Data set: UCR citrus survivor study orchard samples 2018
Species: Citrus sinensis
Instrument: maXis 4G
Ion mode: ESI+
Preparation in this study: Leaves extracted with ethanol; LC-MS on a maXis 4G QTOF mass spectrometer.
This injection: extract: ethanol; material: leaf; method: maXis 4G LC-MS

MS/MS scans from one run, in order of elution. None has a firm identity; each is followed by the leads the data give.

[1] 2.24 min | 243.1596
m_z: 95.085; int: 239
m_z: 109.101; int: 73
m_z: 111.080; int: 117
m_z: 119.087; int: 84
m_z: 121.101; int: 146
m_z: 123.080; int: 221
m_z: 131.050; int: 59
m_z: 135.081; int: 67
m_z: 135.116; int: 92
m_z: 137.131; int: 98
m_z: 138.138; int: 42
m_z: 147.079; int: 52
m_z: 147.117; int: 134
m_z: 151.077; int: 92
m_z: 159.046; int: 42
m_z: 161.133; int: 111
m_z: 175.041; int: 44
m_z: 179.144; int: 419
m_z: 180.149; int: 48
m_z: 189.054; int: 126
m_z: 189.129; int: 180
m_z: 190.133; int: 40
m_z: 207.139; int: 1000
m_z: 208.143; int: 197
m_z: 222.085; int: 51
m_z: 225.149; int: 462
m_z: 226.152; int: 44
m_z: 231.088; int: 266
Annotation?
Ion C13H23O4+, likely [M+H]+ of C13H22O4; structure open. (p = 0.78).
Assigned peaks: 95.085 = C7H11+ | 109.101 = C8H13+ | 111.080 = C7H11O+ | 121.101 = C9H13+ | 123.080 = C8H11O+ | 131.050 = C9H7O+ | 135.116 = C10H15+ | 147.117 = C11H15+ | 161.133 = C12H17+ | 179.144 = C12H19O+ | 189.129 = C13H17O+ | 207.139 = C13H19O2+ | 225.149 = C13H21O3+

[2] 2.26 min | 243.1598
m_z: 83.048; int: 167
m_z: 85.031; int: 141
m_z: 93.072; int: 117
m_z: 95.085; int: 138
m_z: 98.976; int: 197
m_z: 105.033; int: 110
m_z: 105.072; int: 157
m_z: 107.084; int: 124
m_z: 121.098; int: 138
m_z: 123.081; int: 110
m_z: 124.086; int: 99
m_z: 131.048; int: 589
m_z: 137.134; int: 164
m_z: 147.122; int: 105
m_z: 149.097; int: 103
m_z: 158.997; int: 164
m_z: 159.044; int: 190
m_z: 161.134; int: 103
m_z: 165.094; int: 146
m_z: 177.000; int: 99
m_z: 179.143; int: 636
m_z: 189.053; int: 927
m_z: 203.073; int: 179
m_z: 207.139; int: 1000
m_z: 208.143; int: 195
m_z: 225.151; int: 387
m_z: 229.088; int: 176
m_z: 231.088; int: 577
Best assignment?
Best ion formula, uncertain: C13H23O4+.

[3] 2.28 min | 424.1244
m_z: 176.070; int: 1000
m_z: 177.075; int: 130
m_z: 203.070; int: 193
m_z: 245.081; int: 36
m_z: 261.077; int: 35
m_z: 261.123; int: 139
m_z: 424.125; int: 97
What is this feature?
Ion C19H22NO10+, likely [M+H]+ of C19H21NO10; structure open. (p = 0.88).
Assigned peaks: 176.070 = C10H10NO2+ | 203.070 = C12H11O3+ | 424.125 = precursor
Possible structures for C19H21NO10 [M+H]+ (probability): Cn1c(=O)cc(OC2OC(COC(=O)CC(=O)O)C(O)C(O)C2O)c2ccccc21 (in silico): 16% | something else: 84%
